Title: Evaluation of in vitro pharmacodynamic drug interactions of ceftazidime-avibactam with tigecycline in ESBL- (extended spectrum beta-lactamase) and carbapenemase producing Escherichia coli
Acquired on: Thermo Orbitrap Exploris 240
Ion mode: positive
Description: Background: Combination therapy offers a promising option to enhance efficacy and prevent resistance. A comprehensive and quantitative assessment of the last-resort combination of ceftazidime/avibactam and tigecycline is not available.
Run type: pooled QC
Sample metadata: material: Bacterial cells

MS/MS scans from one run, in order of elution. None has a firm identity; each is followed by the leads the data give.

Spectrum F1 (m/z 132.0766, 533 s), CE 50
> (44.0494, 1.00) C2H6N+
> (90.0548, 0.94) C3H8NO2+
> (86.0963, 0.75)
> (132.0765, 0.56) precursor
> (86.0600, 0.39)
> (68.0494, 0.18)
> (43.0290, 0.12)
> (87.0552, 0.05) C3H7N2O+
> (57.0335, 0.05) C3H5O+
> (69.0698, 0.05)
> (41.0384, 0.03)
> (114.0660, 0.03)
Annotation: [M+H]+ of C4H9N3O2, probably Creatine, CN(CC(=O)O)C(=N)N. Likely class: Carboxylic acids and derivatives. The spectrum may be mixed.
Chance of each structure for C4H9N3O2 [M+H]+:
- Creatine, CN(CC(=O)O)C(=N)N, p=87%
- none of these, p=13%

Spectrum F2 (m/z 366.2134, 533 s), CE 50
> (110.0712, 1.00) C5H8N3+
> (166.0616, 0.25) C7H8N3O2+
> (86.0963, 0.17) C5H12N+
> (251.1500, 0.16) C12H19N4O2+
> (70.0650, 0.16) C4H8N+
> (156.0766, 0.15) C6H10N3O2+
> (234.1236, 0.14) C12H16N3O2+
> (235.1190, 0.08) C11H15N4O2+
> (223.1557, 0.08) C11H19N4O+
> (178.1337, 0.08) C10H16N3+
> (95.0603, 0.07) C5H7N2+
> (83.0602, 0.05) C4H7N2+
> (93.0446, 0.04)
> (116.0707, 0.04)
Annotation: [M+H]+ of C17H27N5O4; a weak lead is CC(C)CC(N)C(=O)NC(Cc1cnc[nH]1)C(=O)N1CCCC1C(=O)O or something close to it.
Chance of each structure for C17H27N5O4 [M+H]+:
- CC(C)CC(N)C(=O)NC(Cc1cnc[nH]1)C(=O)N1CCCC1C(=O)O, p=39%
- CCC(C)C(N)C(=O)NC(Cc1cnc[nH]1)C(=O)N1CCCC1C(=O)O, p=17%
- none of these, p=44%

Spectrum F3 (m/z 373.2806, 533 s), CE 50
> (84.0807, 1.00) C5H10N+
> (129.1020, 0.57) C6H13N2O+
> (86.0963, 0.54) C5H12N+
> (70.0652, 0.15) C4H8N+
> (147.1127, 0.09) C6H15N2O2+
> (72.0807, 0.07) C4H10N+
> (130.0863, 0.06) C6H12NO2+
> (260.1979, 0.06)
> (199.1816, 0.05)
> (69.0699, 0.05) C5H9+
> (115.9473, 0.03)
> (242.1895, 0.03)
> (220.7767, 0.03)
Annotation: [M+H]+ of C18H36N4O4; a weak lead is Leu-Lys-Leu, CC(C)CC(N)C(=O)NC(CCCCN)C(=O)NC(CC(C)C)C(=O)O or something close to it. Likely class: Polypeptides.

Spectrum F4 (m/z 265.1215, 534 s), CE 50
> (72.0807, 1.00) C4H10N+
> (120.0807, 0.47) C8H10N+
> (166.0532, 0.45) C5H12NO3S+
> (74.0236, 0.43) C2H4NO2+
> (130.0501, 0.24) C5H8NO3+
> (56.0496, 0.17) C3H6N+
> (55.0543, 0.15) C4H7+
> (84.0445, 0.15) C4H6NO+
> (75.0262, 0.13)
> (110.0714, 0.11)
> (201.1232, 0.10) C9H17N2O3+
> (149.0271, 0.09) C5H9O3S+
> (103.0544, 0.07) C8H7+
> (102.0547, 0.06) C4H8NO2+
Annotation: [M+H]+ of C10H20N2O4S; a weak lead is CC(C)C(N)C(=O)NC(CC[S+](C)[O-])C(=O)O or something close to it. Likely class: Carboxylic acids and derivatives.
Chance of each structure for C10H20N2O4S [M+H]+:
- CC(C)C(N)C(=O)NC(CC[S+](C)[O-])C(=O)O, p=65%
- none of these, p=35%

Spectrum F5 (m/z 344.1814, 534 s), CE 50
> (70.0650, 1.00) C4H8N+
> (169.1334, 0.19) C9H17N2O+
> (72.0807, 0.10) C4H10N+
> (86.0962, 0.04) C5H12N+
> (197.1284, 0.03)
> (148.0605, 0.02)
> (247.1286, 0.02)
Annotation: [M+H]+ of C15H25N3O6; probably Pro-Val-Glu, CC(C)C(NC(=O)C1CCCN1)C(=O)NC(CCC(=O)O)C(=O)O or a near isomer.
Chance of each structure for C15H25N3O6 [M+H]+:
- Pro-Val-Glu, CC(C)C(NC(=O)C1CCCN1)C(=O)NC(CCC(=O)O)C(=O)O, p=73%
- none of these, p=27%

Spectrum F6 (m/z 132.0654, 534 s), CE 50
> (44.0494, 1.00) C2H6N+
> (90.0548, 0.93) C3H8NO2+
> (86.0963, 0.74)
> (86.0599, 0.26) C4H8NO+
> (43.0290, 0.13)
> (68.0493, 0.12) C4H6N+
> (132.0651, 0.11) precursor
> (69.0698, 0.05)
> (57.0334, 0.05) C3H5O+
> (87.0552, 0.03)
> (41.0384, 0.03)
> (114.0663, 0.02)
> (43.0541, 0.02)
Annotation: [M+H]+ of C5H9NO3; best candidate, uncertain: 4-hydroxyproline, O=C(O)C1CC(O)CN1. Likely class: Carboxylic acids and derivatives. A better scan would help confirm this. The spectrum may be mixed.
Chance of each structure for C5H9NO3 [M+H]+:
- 4-hydroxyproline, O=C(O)C1CC(O)CN1, p=52%
- none of these, p=48%

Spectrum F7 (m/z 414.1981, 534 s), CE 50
> (70.0650, 1.00) C4H8N+
> (72.0807, 0.41) C4H10N+
> (150.0915, 0.26) C9H12NO+
> (168.1018, 0.24) C9H14NO2+
> (122.0965, 0.18) C8H12N+
> (97.0287, 0.18) C5H5O2+
> (370.2078, 0.12) C16H28N5O5+
> (84.0807, 0.12) C5H10N+
> (175.1188, 0.11) C6H15N4O2+
> (158.0924, 0.09) C6H12N3O2+
> (114.1030, 0.08) C5H12N3+
> (114.0550, 0.08) C5H8NO2+
> (55.0541, 0.08) C4H7+
> (98.0602, 0.08) C5H8NO+
Annotation: Ion C17H28N5O7+, likely [M+H]+ of C17H27N5O7; structure open. Likely class: Polypeptides. A better scan would help confirm this.
Chance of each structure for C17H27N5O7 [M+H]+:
- CC(NC(=O)C1CCCN1C(=O)CNC(=O)C1CC(O)CN1)C(=O)NCC(=O)O (in silico), p=15%
- none of these, p=85%

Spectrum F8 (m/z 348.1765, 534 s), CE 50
> (187.1439, 1.00) C9H19N2O2+
> (86.0964, 0.93) C5H12N+
> (74.0598, 0.51) C3H8NO+
> (101.0706, 0.19) C4H9N2O+
> (56.0494, 0.16) C3H6N+
> (142.1224, 0.15) C8H16NO+
> (69.0695, 0.12) C5H9+
> (58.0653, 0.11) C3H8N+
> (319.6851, 0.08)
> (201.2398, 0.07)
> (209.8547, 0.07)
Annotation: [M+H]+ of C14H25N3O7; a weak lead is Thr-Ile-Asp, CCC(C)C(NC(=O)C(N)C(C)O)C(=O)NC(CC(=O)O)C(=O)O or something close to it. Likely class: Polypeptides.
Chance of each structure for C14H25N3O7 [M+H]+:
- Thr-Ile-Asp, CCC(C)C(NC(=O)C(N)C(C)O)C(=O)NC(CC(=O)O)C(=O)O, p=59%
- Thr-Leu-Asp, CC(C)CC(NC(=O)C(N)C(C)O)C(=O)NC(CC(=O)O)C(=O)O, p=3%
- none of these, p=38%

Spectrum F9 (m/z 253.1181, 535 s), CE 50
> (137.0788, 1.00)
> (209.1288, 0.64) C11H17N2O2+
> (125.0711, 0.60) C6H9N2O+
> (70.0651, 0.59) C4H8N+
> (195.1134, 0.49) C10H15N2O2+
> (136.0762, 0.48) C8H10NO+
> (166.0583, 0.46)
> (183.0846, 0.45)
> (123.0438, 0.26) C7H7O2+
> (91.0544, 0.25) C7H7+
> (165.0554, 0.25) C9H9O3+
> (182.0816, 0.22) C9H12NO3+
> (84.0807, 0.17) C5H10N+
> (159.0461, 0.15)
Annotation: Ion C12H17N2O4+, likely [M+H]+ of C12H16N2O4; structure open.
Chance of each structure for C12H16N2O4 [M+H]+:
- CC(N)C(=O)NC(Cc1ccc(O)cc1)C(=O)O, p=40%
- H-Beta-Ala-Tyr-OH, NCCC(=O)NC(Cc1ccc(O)cc1)C(=O)O, p=3%
- none of these, p=57%

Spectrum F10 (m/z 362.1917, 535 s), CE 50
> (86.0962, 1.00) C5H12N+
> (74.0598, 0.90) C3H8NO+
> (187.1440, 0.78) C9H19N2O2+
> (84.0442, 0.51) C4H6NO+
> (84.0807, 0.50) C5H10N+
> (203.1025, 0.41) C8H15N2O4+
> (101.0708, 0.41) C4H9N2O+
> (56.0495, 0.35) C3H6N+
> (140.0705, 0.32) C7H10NO2+
> (102.0550, 0.24) C4H8NO2+
> (85.0842, 0.22)
> (129.1022, 0.18) C6H13N2O+
> (142.1229, 0.15) C8H16NO+
> (130.1057, 0.13)
Annotation: [M+H]+ of C15H27N3O7; a weak lead is Thr-Glu-Ile, CCC(C)C(NC(=O)C(CCC(=O)O)NC(=O)C(N)C(C)O)C(=O)O or something close to it.
Chance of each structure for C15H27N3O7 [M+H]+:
- Thr-Glu-Ile, CCC(C)C(NC(=O)C(CCC(=O)O)NC(=O)C(N)C(C)O)C(=O)O, p=17%
- Thr-Ile-Glu, CCC(C)C(NC(=O)C(N)C(C)O)C(=O)NC(CCC(=O)O)C(=O)O, p=3%
- none of these, p=80%

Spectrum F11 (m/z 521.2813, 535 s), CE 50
> (86.0964, 1.00) C5H12N+
> (70.0653, 0.60) C4H8N+
> (295.9710, 0.50)
> (223.9491, 0.48)
> (337.7000, 0.47)
Annotation: [2M+H]+ of C11H20N2O5; probably Leu-Glu, CC(C)CC(N)C(=O)NC(CCC(=O)O)C(=O)O or a near isomer. Likely class: Carboxylic acids and derivatives. Another ion of the same compound would help confirm this.

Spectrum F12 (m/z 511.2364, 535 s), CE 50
> (70.0650, 1.00) C4H8N+
> (511.2383, 0.76) precursor
> (382.1947, 0.46) C16H29N3NaO6+
> (127.0862, 0.34) C6H11N2O+
> (336.1901, 0.16)
> (155.0818, 0.15) C7H11N2O2+
> (364.1854, 0.14)
> (283.1266, 0.13) C11H20N2NaO5+
> (170.0424, 0.11) C5H9NNaO4+
> (412.1744, 0.08)
> (60.9757, 0.07)
Annotation: Ion C21H36N4NaO9+, likely [M+Na]+ of C21H36N4O9; structure open.

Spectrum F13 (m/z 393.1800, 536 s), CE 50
> (72.0807, 1.00) C4H10N+
> (120.0807, 0.43) C8H10N+
> (166.0530, 0.37) C5H12NO3S+
> (74.0235, 0.30) C2H4NO2+
> (84.0805, 0.17) C5H10N+
> (129.1021, 0.14) C6H13N2O+
> (56.0494, 0.13) C3H6N+
> (86.0598, 0.10) C4H8NO+
> (75.0261, 0.10)
> (147.1126, 0.09) C6H15N2O2+
> (149.0265, 0.08) C5H9O3S+
> (219.1495, 0.07) C13H19N2O+
> (130.0864, 0.07) C6H12NO2+
> (55.0542, 0.06) C4H7+
Annotation: Tentative composition C15H29N4O6S+.

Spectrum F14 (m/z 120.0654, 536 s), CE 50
> (103.0540, 1.00)
> (74.0599, 0.62) C3H8NO+
> (56.0494, 0.61) C3H6N+
> (93.0697, 0.19)
> (102.0550, 0.13) C4H8NO2+
> (91.0539, 0.11)
> (77.0385, 0.07)
> (57.0334, 0.06) C3H5O+
> (42.0338, 0.04)
> (105.0448, 0.04)
> (84.0442, 0.03)
> (95.0494, 0.03)
> (118.0648, 0.03)
Annotation: Composition C4H10NO3+; not identified further. Likely class: Carboxylic acids and derivatives.

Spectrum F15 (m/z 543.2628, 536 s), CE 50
> (70.0651, 1.00) C4H8N+
> (283.1266, 0.35) C11H20N2NaO5+
> (86.0965, 0.31) C5H12N+
> (192.0895, 0.17) C10H12N2O2+•
Annotation: [2M+Na]+ of C11H20N2O5; probably Leu-Glu, CC(C)CC(N)C(=O)NC(CCC(=O)O)C(=O)O or a near isomer. Likely class: Carboxylic acids and derivatives. Another ion of the same compound would help confirm this.

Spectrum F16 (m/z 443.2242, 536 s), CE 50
> (70.0650, 1.00) C4H8N+
> (187.1076, 0.31) C8H15N2O3+
> (127.0867, 0.19) C6H11N2O+
> (155.0809, 0.17) C7H11N2O2+
> (101.0709, 0.14) C4H9N2O+
> (129.0659, 0.10) C5H9N2O2+
> (244.1293, 0.04) C10H18N3O4+
Annotation: Ion C18H31N6O7+, likely [M+H]+ of C18H30N6O7; structure open. Likely class: Polypeptides.
Chance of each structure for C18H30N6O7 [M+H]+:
- CC(N)C(=O)NCC(=O)NC(C)C(=O)NCC(=O)N1CCCC1C(=O)NC(C)C(=O)O (in silico), p=6%
- CC(NC(=O)C1CCCN1C(=O)CNC(=O)C(C)NC(=O)C(C)NC(=O)CN)C(=O)O (in silico), p=5%
- none of these, p=89%

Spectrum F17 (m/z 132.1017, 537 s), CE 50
> (86.0963, 1.00) C5H12N+
> (44.0494, 0.42) C2H6N+
> (90.0548, 0.30) C3H8NO2+
> (86.0599, 0.21) C4H8NO+
> (68.0494, 0.09) C4H6N+
> (57.0334, 0.07) C3H5O+
> (69.0698, 0.06) C5H9+
> (43.0290, 0.04)
> (41.0384, 0.03)
> (132.1018, 0.03) precursor
> (43.0541, 0.03)
> (58.0285, 0.02)
Annotation: [M+H]+ of C6H13NO2; probably Leucine, CC(C)CC(N)C(=O)O or a near isomer. Likely class: Carboxylic acids and derivatives.
Chance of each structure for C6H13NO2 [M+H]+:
- Leucine, CC(C)CC(N)C(=O)O, p=82%
- none of these, p=18%

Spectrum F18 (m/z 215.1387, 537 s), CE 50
> (70.0650, 1.00) C4H8N+
> (86.0964, 0.05) C5H12N+
> (72.0807, 0.03)
> (215.1382, 0.03) precursor
> (116.0707, 0.02)
Annotation: [M+H]+ of C10H18N2O3; probably H-Pro-Val-OH, CC(C)C(NC(=O)C1CCCN1)C(=O)O or a near isomer. Likely class: Carboxylic acids and derivatives.
Chance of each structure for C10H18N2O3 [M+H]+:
- H-Pro-Val-OH, CC(C)C(NC(=O)C1CCCN1)C(=O)O, p=78%
- none of these, p=22%

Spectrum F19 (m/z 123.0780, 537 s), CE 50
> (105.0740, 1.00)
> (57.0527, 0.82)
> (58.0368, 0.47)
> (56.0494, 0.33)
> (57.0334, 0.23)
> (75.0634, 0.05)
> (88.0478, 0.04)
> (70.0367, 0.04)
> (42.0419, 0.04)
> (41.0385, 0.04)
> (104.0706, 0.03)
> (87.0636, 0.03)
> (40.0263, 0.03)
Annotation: Small ions: 57.0334 C3H5O+, 56.0494 C3H6N+. The spectrum may be mixed.

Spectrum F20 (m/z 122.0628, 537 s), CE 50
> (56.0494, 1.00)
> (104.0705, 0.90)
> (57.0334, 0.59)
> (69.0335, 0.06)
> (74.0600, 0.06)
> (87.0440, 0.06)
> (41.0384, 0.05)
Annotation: Small ions: 74.0600 C3H8NO+. The spectrum may be mixed.

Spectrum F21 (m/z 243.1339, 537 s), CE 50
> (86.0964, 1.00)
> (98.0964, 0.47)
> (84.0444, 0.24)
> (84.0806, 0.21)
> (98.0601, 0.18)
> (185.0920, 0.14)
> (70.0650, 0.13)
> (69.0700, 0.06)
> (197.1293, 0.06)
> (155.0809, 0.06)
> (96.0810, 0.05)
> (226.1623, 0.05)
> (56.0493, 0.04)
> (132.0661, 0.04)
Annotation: Small ions: 155.0809 C7H11N2O2+, 98.0964 C6H12N+, 98.0601 C5H8NO+, 96.0810 C6H10N+, 86.0964 C5H12N+, 84.0806 C5H10N+, 84.0444 C4H6NO+, 70.0650 C4H8N+, 69.0700 C5H9+. Possible markers: 86.0964 (leucine or isoleucine immonium), 84.0806 (lysine or pipecolate immonium), 84.0444 (glutamate or glutamine fragment).

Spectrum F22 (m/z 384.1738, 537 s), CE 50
> (384.1738, 1.00) precursor
> (70.0651, 0.70) C4H8N+
> (340.1495, 0.69)
> (271.0922, 0.67) C11H15N2O6+
> (170.0425, 0.52) C5H9NNaO4+
> (152.0321, 0.36) C5H7NNaO3+
> (209.1289, 0.34)
> (227.0662, 0.28) C9H11N2O5+
> (173.0913, 0.25) C7H13N2O3+
> (291.1368, 0.22)
> (255.1320, 0.20) C10H20N2NaO4+
> (304.2515, 0.20)
Annotation: [M+Na]+ of C15H27N3O7; a weak lead is Thr-Ile-Glu, CCC(C)C(NC(=O)C(N)C(C)O)C(=O)NC(CCC(=O)O)C(=O)O or something close to it.

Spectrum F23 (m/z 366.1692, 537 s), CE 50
> (110.0712, 1.00) C5H8N3+
> (70.0650, 0.32) C4H8N+
> (156.0768, 0.24) C6H10N3O2+
> (166.0620, 0.21) C9H10O3+•
> (86.0963, 0.15) C5H12N+
> (251.1505, 0.13)
> (234.1231, 0.10) C12H16N3O2+
> (72.0807, 0.07) C4H10N+
> (74.0235, 0.07) C2H4NO2+
> (223.1548, 0.06)
> (178.1338, 0.06) C10H16N3+
> (95.0600, 0.06) C5H7N2+
> (83.0604, 0.06) C4H7N2+
> (235.1187, 0.05)
Annotation: Ion C14H28N3O6S+, likely [M+H]+ of C14H27N3O6S; structure open. Likely class: Polypeptides. A better scan would help confirm this. The spectrum may be mixed.
Chance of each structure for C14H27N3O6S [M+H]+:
- CC(C)C(NC(=O)C(N)C(C)O)C(=O)NC(CCS(C)=O)C(=O)O (in silico), p=16%
- none of these, p=84%

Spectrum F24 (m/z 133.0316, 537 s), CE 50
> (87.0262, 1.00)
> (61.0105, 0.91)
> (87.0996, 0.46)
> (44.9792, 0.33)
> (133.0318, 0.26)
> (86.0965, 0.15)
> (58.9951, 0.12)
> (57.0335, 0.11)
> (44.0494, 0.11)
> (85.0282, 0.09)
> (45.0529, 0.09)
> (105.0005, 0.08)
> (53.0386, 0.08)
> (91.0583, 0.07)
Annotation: Neutral losses: CH2O2 to 87.0262. Small ions: 85.0282 C4H5O2+, 57.0335 C3H5O+, 53.0386 C4H5+.

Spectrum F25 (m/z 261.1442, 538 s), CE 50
> (86.0963, 1.00) C5H12N+
> (148.0605, 0.12) C5H10NO4+
> (84.0443, 0.08) C4H6NO+
> (130.0497, 0.05) C5H8NO3+
> (102.0549, 0.04)
> (69.0697, 0.02)
Annotation: [M+H]+ of C11H20N2O5; probably Leu-Glu, CC(C)CC(N)C(=O)NC(CCC(=O)O)C(=O)O or a near isomer. Likely class: Carboxylic acids and derivatives.
Chance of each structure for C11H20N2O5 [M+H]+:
- Leu-Glu, CC(C)CC(N)C(=O)NC(CCC(=O)O)C(=O)O, p=88%
- none of these, p=12%

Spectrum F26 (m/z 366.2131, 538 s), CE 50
> (110.0712, 1.00) C5H8N3+
> (70.0650, 0.33) C4H8N+
> (156.0767, 0.28) C6H10N3O2+
> (166.0624, 0.20) C9H10O3+•
> (86.0964, 0.15) C5H12N+
> (251.1501, 0.14) C12H19N4O2+
> (173.1281, 0.10) C8H17N2O2+
> (234.1237, 0.10) C12H16N3O2+
> (178.1342, 0.08) C10H16N3+
> (74.0237, 0.07) C2H4NO2+
> (72.0805, 0.07) C4H10N+
> (95.0602, 0.06) C5H7N2+
> (56.0494, 0.06) C3H6N+
> (235.1196, 0.05) C11H15N4O2+
Annotation: [M+H]+ of C17H27N5O4; a weak lead is CCC(C)C(NC(=O)C1CCCN1)C(=O)NC(Cc1cnc[nH]1)C(=O)O or something close to it.
Chance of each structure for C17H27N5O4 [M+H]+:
- CCC(C)C(NC(=O)C1CCCN1)C(=O)NC(Cc1cnc[nH]1)C(=O)O, p=18%
- CC(C)CC(NC(=O)C1CCCN1)C(=O)NC(Cc1cnc[nH]1)C(=O)O, p=8%
- none of these, p=74%

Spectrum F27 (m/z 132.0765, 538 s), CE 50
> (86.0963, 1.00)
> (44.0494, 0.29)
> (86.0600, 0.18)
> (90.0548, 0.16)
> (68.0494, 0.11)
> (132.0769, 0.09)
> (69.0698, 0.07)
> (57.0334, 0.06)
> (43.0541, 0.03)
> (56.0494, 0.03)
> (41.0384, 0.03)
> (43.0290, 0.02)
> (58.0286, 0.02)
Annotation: Composition C4H10N3O2+; not identified further. Some main peaks are unassigned, so the spectrum may be mixed. The spectrum may be mixed.

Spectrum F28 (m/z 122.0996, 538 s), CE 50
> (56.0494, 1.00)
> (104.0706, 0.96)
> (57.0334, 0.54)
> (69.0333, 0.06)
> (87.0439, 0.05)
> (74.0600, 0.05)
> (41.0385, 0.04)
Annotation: Unassigned. The spectrum may be mixed.

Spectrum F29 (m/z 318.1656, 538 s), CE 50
> (86.0965, 1.00) C5H12N+
> (84.0811, 0.48) C5H10N+
> (72.0806, 0.39) C4H10N+
> (56.0495, 0.31) C3H6N+
> (143.1180, 0.31) C7H15N2O+
> (101.0363, 0.26)
> (69.0702, 0.25) C5H9+
Annotation: Ion C13H24N3O6+, likely [M+H]+ of C13H23N3O6; structure open.
Chance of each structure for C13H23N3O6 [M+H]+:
- CCC(C)C(NC(=O)CN)C(=O)NC(C(=O)O)C(C)C(=O)O (in silico), p=7%
- Gly-Ile-Glu, CCC(C)C(NC(=O)CN)C(=O)NC(CCC(=O)O)C(=O)O, p=6%
- none of these, p=87%
